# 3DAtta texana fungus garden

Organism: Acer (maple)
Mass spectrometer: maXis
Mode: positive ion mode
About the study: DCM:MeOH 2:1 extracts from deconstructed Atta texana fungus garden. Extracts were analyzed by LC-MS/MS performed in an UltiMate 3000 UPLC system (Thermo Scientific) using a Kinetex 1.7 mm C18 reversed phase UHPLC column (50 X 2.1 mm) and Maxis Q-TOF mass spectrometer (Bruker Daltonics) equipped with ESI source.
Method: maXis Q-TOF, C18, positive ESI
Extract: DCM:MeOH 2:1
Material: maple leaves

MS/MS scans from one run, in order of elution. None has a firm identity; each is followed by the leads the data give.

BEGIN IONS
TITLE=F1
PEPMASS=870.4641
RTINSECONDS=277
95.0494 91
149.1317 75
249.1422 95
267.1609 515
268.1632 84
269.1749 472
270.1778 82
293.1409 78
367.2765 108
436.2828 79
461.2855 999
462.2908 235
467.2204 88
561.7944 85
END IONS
Small ions: 149.1317 C11H17+, 95.0494 C6H7O+. No formula scored well. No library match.

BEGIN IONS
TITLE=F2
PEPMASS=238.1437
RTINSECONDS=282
108.0812 56 C7H10N+
109.0637 27
109.1062 36
119.0853 60 C9H11+
121.0911 27
136.1100 277
137.0975 73
137.1131 45
148.0752 106 C9H10NO+ (loss of C4H10O2)
149.0763 30
150.1234 30
178.1217 999 C11H16NO+ (loss of C2H4O2)
179.1254 85
238.1441 178 precursor
END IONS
Likely formula C13H19NO3 ([M+H]+, ion C13H20NO3+). This scan alone may not settle the call. Confidence 0.83.

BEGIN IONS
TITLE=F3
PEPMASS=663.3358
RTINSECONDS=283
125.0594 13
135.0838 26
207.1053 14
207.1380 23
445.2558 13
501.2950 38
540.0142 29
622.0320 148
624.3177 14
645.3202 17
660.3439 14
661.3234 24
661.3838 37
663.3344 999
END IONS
No formula scored well. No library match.
